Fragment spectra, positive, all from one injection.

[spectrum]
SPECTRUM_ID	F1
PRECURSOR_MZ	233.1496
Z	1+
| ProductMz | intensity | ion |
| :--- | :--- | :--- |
| 59.0608 | 10 | C2H7N2+ |
| 83.0606 | 9 | C4H7N2+ |
| 97.0761 | 4 | C5H9N2+ |
| 109.0762 | 16 | C6H9N2+ |
| 111.0918 | 12 | C6H11N2+ |
| 112.0872 | 8 | C5H10N3+ |
| 114.1025 | 4 | C5H12N3+ |
| 122.0711 | 4 | C6H8N3+ |
| 123.0661 | 19 | C5H7N4+ |
| 123.0916 | 8 | C7H11N2+ |
| 134.0711 | 7 | C7H8N3+ (C4H9N3 lost) |
| 136.0867 | 8 | C7H10N3+ (C4H7N3 lost) |
| 148.0867 | 7 | C8H10N3+ (C3H7N3 lost) |
| 149.0819 | 4 | C7H9N4+ (C4H8N2 lost) |
| 150.1017 | 24 | C8H12N3+ (C3H5N3 lost) |
| 151.0968 | 29 | C7H11N4+ (C4H6N2 lost) |
| 153.1128 | 4 | C7H13N4+ (C4H4N2 lost) |
| 174.1019 | 7 | C10H12N3+ (CH5N3 lost) |
| 175.0975 | 12 | C9H11N4+ (C2H6N2 lost) |
| 177.1135 | 9 |  |
| 189.1133 | 5 | C10H13N4+ (CH4N2 lost) |
| 190.1071 | 17 |  |
| 191.1290 | 10 | C10H15N4+ (CH2N2 lost) |
| 192.1242 | 12 | C9H14N5+ (C2H3N lost) |
| 193.1320 | 10 | C9H15N5+• |
| 206.1401 | 21 | C10H16N5+ (HCN lost) |
| 216.1238 | 28 | C11H14N5+ (NH3 lost) |
| 233.1511 | 100 | precursor |
ID: Composition C11H17N6+; not identified further. A better scan would help confirm this. Observed at 1314 s.

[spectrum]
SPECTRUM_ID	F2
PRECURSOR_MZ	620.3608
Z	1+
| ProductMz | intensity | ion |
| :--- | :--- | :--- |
| 57.0704 | 4 | C4H9+ |
| 81.0701 | 5 | C6H9+ |
| 89.0600 | 5 | C4H9O2+ |
| 95.0854 | 7 | C7H11+ |
| 109.1011 | 7 | C8H13+ |
| 124.0059 | 6 |  |
| 171.1371 | 8 | C10H19O2+ |
| 184.0726 | 11 | C9H12O4+• |
| 210.1848 | 14 | C13H24NO+ |
| 216.1584 | 11 | C11H22NO3+ |
| 228.1949 | 11 | C13H26NO2+ |
| 334.2394 | 27 |  |
| 352.2502 | 13 |  |
| 408.3093 | 17 | C24H42NO4+ |
| 426.3195 | 100 | C24H44NO5+ |
| 479.3727 | 10 | C29H51O5+ |
ID: Best ion formula, uncertain: C30H54NO12+. Observed at 1316 s.

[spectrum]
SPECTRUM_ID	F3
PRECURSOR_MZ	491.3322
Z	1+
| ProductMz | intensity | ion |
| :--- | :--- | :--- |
| 57.0702 | 4 | C4H9+ |
| 81.0701 | 4 | C6H9+ |
| 82.9082 | 3 |  |
| 109.1012 | 4 | C8H13+ |
| 181.0832 | 32 | C8H14NaO3+ |
| 190.0714 | 4 |  |
| 210.1849 | 4 |  |
| 311.2576 | 21 | C19H35O3+ |
| 405.0897 | 4 |  |
| 491.3317 | 100 | precursor |
ID: Best ion formula, uncertain: C27H48NaO6+. Observed at 1319 s.

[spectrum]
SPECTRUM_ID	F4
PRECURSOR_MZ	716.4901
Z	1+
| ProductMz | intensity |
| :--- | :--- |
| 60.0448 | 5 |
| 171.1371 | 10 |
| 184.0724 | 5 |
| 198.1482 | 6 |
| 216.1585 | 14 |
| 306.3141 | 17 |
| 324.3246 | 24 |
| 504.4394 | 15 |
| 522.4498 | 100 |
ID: Candidate ion formulas, none certain: C38H70NO11+ (100% of fragment height). Under C38H70NO11+: assigned ions: 522.4498 C32H60NO4+, 504.4394 C32H58NO3+, 324.3246 C21H42NO+, 306.3141 C21H40N+, 216.1585 C11H22NO3+, 198.1482 C11H20NO2+, 171.1371 C10H19O2+, 60.0448 C2H6NO+. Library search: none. Observed at 1320 s.

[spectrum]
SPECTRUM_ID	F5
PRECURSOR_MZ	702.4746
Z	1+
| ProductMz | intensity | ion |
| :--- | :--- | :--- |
| 60.0449 | 5 | C2H6NO+ |
| 81.0701 | 6 | C6H9+ |
| 95.0856 | 7 | C7H11+ |
| 109.1010 | 4 | C8H13+ |
| 210.1843 | 16 | C13H24NO+ |
| 228.1949 | 17 | C13H26NO2+ |
| 490.4237 | 15 | C31H56NO3+ |
| 508.4342 | 100 | C31H58NO4+ |
| 561.4854 | 4 | C36H65O4+ |
ID: Best ion formula, uncertain: C37H68NO11+. Observed at 1321 s.

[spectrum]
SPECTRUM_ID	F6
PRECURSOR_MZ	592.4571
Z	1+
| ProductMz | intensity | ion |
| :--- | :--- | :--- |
| 95.0855 | 6 | C7H11+ |
| 109.1011 | 5 | C8H13+ |
| 124.0060 | 19 | C2H6NO3S+ |
| 252.2673 | 5 | C17H34N+ |
| 258.2417 | 10 | C15H32NO2+ |
| 334.2395 | 100 | C17H36NO3S+ |
| 352.2498 | 14 | C17H38NO4S+ |
| 495.2638 | 5 |  |
| 574.4475 | 21 | C32H64NO5S+ (H2O lost) |
ID: [M+H]+ of C32H65NO6S; a weak lead is CC(C)CCCCCCCCCCCC(O)C(CS(=O)(=O)O)NC(=O)C(O)CCCCCCCCCCC(C)C or something close to it. Observed at 1321 s.
Chance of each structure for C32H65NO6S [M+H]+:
- CC(C)CCCCCCCCCCCC(O)C(CS(=O)(=O)O)NC(=O)C(O)CCCCCCCCCCC(C)C, p=35%
- CCCCCCCCCCCCCCC(O)C(CS(=O)(=O)O)NC(=O)C(O)CCCCCCCCCCCCC, p=12%
- other, p=53%

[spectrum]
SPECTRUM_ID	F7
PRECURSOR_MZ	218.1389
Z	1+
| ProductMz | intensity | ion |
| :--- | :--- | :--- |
| 59.0610 | 9 | C2H7N2+ |
| 83.0607 | 6 | C4H7N2+ |
| 97.0761 | 10 | C5H9N2+ |
| 98.9844 | 4 |  |
| 109.0757 | 4 | C6H9N2+ |
| 110.0711 | 4 | C5H8N3+ |
| 111.0915 | 10 | C6H11N2+ |
| 121.0758 | 4 | C7H9N2+ (C4H7N3 lost) |
| 122.0711 | 4 | C6H8N3+ (C5H8N2 lost) |
| 134.0708 | 10 | C7H8N3+ (C4H8N2 lost) |
| 135.0909 | 10 | C8H11N2+ (C3H5N3 lost) |
| 135.9258 | 11 |  |
| 136.0860 | 26 | C7H10N3+ (C4H6N2 lost) |
| 150.1017 | 4 | C8H12N3+ (C3H4N2 lost) |
| 153.9358 | 19 |  |
| 160.0859 | 5 | C9H10N3+ (C2H6N2 lost) |
| 162.1022 | 11 | C9H12N3+ (C2H4N2 lost) |
| 163.0974 | 4 | C8H11N4+ (C3H5N lost) |
| 174.1018 | 4 | C10H12N3+ (CH4N2 lost) |
| 175.0968 | 16 | C9H11N4+ (C2H5N lost) |
| 176.1175 | 20 | C10H14N3+ (CH2N2 lost) |
| 177.1126 | 20 |  |
| 178.1204 | 11 | C9H14N4+• |
| 191.0922 | 6 |  |
| 191.1283 | 17 | C10H15N4+ (HCN lost) |
| 200.1029 | 6 |  |
| 201.1119 | 26 |  |
| 218.1390 | 100 | precursor |
ID: Composition C11H16N5+; not identified further. Observed at 1321 s.

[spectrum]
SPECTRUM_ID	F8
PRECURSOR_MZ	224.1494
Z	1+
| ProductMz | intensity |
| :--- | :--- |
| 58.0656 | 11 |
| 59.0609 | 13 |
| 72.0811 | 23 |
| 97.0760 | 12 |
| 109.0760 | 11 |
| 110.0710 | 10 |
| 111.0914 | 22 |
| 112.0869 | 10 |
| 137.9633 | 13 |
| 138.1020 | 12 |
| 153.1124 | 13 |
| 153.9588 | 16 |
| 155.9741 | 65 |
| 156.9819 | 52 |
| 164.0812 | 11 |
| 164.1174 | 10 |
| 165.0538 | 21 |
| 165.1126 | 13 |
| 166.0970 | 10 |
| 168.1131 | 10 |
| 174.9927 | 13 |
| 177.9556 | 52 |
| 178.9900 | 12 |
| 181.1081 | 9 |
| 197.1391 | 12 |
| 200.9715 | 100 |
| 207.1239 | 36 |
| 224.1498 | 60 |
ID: Composition C10H18N5O+; not identified further. This ion alone may not settle the call. Much of the strong signal is not assigned to this ion. Observed at 1327 s.

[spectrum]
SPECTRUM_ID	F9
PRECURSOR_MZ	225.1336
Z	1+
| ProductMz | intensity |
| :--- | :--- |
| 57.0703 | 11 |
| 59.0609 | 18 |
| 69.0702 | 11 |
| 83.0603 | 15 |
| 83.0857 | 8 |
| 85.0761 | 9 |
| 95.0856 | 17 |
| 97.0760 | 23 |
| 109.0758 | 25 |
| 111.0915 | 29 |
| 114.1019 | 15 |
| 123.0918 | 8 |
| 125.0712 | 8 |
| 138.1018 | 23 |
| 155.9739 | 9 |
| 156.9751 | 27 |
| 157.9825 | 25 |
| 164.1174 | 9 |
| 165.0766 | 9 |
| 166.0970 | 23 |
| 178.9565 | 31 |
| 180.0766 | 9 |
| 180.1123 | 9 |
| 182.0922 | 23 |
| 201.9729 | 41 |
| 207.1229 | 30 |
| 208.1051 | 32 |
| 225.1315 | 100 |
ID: Mass differences fit H2O to 207.1229, CH3NO to 180.1123, C2H7N to 180.0766. Small ions: 166.0970 C8H12N3O+, 164.1174 C9H14N3+, 138.1018 C7H12N3+, 125.0712 C6H9N2O+, 123.0918 C7H11N2+, 114.1019 C5H12N3+, 111.0915 C6H11N2+, 109.0758 C6H9N2+, 97.0760 C5H9N2+, 85.0761 C4H9N2+, 83.0603 C4H7N2+, 59.0609 C2H7N2+, 57.0703 C4H9+. No formula scored well. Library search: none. Observed at 1330 s.

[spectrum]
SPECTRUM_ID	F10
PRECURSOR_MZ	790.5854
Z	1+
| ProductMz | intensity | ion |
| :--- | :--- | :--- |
| 57.0705 | 34 | C4H9+ |
| 71.0859 | 32 | C5H11+ |
| 85.0759 | 9 |  |
| 85.1014 | 25 | C6H13+ |
| 87.0442 | 11 | C4H7O2+ |
| 89.0598 | 100 | C4H9O2+ |
| 111.0915 | 9 |  |
| 117.0907 | 5 | C6H13O2+ |
| 128.0816 | 16 |  |
| 128.1182 | 15 |  |
| 133.0854 | 53 | C6H13O3+ |
| 177.1112 | 9 | C8H17O4+ |
| 184.0734 | 9 |  |
ID: C39H84NO14+; most likely C39H80O14 as [M+NH4]+. No structure assigned. Observed at 1331 s.
Chance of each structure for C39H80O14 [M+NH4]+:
- CCCCCCCCCCCCCOCCOCCOCCOCCOCCOCCOCCOCCOCCOCCOCCOCCOCCO, p=26%
- CC(C)CCCCCCCCCCOCCOCCOCCOCCOCCOCCOCCOCCOCCOCCOCCOCCOCCO, p=5%
- other, p=69%

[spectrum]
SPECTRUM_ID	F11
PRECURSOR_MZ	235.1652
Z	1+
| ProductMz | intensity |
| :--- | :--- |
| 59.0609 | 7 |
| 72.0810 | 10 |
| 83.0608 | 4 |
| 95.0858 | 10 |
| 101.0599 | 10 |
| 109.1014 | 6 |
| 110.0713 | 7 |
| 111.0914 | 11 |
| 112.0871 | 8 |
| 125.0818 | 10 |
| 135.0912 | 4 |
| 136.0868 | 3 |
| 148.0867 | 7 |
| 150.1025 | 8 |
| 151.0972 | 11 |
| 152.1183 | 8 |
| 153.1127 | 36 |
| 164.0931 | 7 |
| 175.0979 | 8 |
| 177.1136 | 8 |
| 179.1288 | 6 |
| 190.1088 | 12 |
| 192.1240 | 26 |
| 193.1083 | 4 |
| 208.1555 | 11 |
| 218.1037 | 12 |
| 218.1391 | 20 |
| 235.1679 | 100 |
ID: Mass differences fit NH3 to 218.1391, HCN to 208.1555, C2H7N to 190.1088. Candidate ion formulas, none certain: C11H19N6+ (90% of fragment height). Under C11H19N6+: main product ions: 218.1391 C11H16N5+, 208.1555 C10H18N5+, 192.1240 C9H14N5+, 190.1088 C9H12N5+, 179.1288 C9H15N4+, 175.0979 C9H11N4+, 164.0931 C7H10N5+, 153.1127 C7H13N4+, 152.1183 C8H14N3+, 151.0972 C7H11N4+, 150.1025 C8H12N3+, 148.0867 C8H10N3+, 136.0868 C7H10N3+, 135.0912 C8H11N2+, 125.0818 C5H9N4+, 112.0871 C5H10N3+, 111.0914 C6H11N2+, 110.0713 C5H8N3+, 95.0858 C7H11+, 83.0608 C4H7N2+, 72.0810 C4H10N+, 59.0609 C2H7N2+. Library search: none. Observed at 1338 s.

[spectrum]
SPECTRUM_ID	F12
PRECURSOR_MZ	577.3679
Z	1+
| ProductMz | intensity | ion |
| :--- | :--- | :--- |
| 55.0548 | 9 | C4H7+ |
| 57.0704 | 32 | C4H9+ |
| 67.0546 | 18 | C5H7+ |
| 69.0703 | 24 | C5H9+ |
| 71.0859 | 27 | C5H11+ |
| 79.0545 | 4 | C6H7+ |
| 81.0702 | 28 | C6H9+ |
| 83.0857 | 25 | C6H11+ |
| 85.0649 | 2 | C5H9O+ |
| 85.1015 | 20 | C6H13+ |
| 89.0600 | 2 | C4H9O2+ |
| 91.0575 | 2 |  |
| 93.0699 | 5 | C7H9+ |
| 95.0855 | 39 | C7H11+ |
| 97.1011 | 22 | C7H13+ |
| 107.0855 | 5 | C8H11+ |
| 109.1010 | 22 | C8H13+ |
| 111.1168 | 7 | C8H15+ |
| 121.1007 | 11 | C9H13+ |
| 123.1164 | 10 | C9H15+ |
| 135.1165 | 12 | C10H15+ |
| 137.1320 | 6 | C10H17+ |
| 149.1321 | 5 | C11H17+ |
| 180.1381 | 6 |  |
| 237.2210 | 2 | C16H29O+ |
| 239.0941 | 2 |  |
| 352.1528 | 2 |  |
| 577.3687 | 100 | precursor |
ID: [M+K]+ of C28H58O9; a weak lead is Octaethylene glycol monododecyl ether, CCCCCCCCCCCCOCCOCCOCCOCCOCCOCCOCCOCCO or something close to it. Likely class: Organooxygen compounds. This ion alone may not settle the call. Observed at 1349 s.

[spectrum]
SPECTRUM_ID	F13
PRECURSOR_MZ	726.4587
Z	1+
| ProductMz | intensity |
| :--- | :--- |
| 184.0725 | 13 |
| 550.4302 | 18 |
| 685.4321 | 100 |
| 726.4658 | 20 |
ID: Mass differences fit C6H8O6 to 550.4302. Candidate ion formulas, none certain: C39H70NO7P2+ (79% of fragment height). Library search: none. Observed at 1357 s.

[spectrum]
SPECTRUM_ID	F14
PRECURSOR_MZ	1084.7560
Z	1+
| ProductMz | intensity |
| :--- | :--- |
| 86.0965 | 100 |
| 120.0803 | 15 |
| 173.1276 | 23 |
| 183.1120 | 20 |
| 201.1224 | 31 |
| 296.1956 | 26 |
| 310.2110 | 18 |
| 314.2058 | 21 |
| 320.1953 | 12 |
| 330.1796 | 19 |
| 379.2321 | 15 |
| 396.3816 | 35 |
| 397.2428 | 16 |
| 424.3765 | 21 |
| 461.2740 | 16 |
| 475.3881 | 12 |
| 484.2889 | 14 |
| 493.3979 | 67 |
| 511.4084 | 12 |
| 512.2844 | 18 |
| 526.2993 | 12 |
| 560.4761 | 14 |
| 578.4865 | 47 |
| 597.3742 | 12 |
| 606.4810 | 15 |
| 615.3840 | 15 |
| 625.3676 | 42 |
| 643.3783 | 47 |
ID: Small ions: 120.0803 C8H10N+, 86.0965 C5H12N+. No formula scored well. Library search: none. Observed at 1360 s.

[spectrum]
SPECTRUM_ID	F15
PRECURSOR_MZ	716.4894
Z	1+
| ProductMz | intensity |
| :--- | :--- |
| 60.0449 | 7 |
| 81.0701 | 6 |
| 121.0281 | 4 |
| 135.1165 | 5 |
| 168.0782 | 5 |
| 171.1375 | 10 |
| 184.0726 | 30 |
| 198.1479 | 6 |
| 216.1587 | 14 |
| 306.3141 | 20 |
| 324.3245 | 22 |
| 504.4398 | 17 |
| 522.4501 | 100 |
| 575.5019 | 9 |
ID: Small ions: 171.1375 C10H19O2+, 81.0701 C6H9+, 60.0449 C2H6NO+. No formula scored well. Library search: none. Observed at 1362 s.

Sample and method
Organism: Polaribacter dokdonensis
Instrument: Q Exactive Plus
Study design: Metabolite extracts of marine bacterial isolates from the Wadden Sea were submitted as reference data for microbeMASST. Each run is a different bacterial isolate, with no treatment comparison.
Preparation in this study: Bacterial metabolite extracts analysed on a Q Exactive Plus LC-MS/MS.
Setting: Wadden Sea isolate
Material: bacterial metabolite extract
Study: microbeMASST submission MPI Bremen
Tags: Bacteria, Metabolite extract
Repository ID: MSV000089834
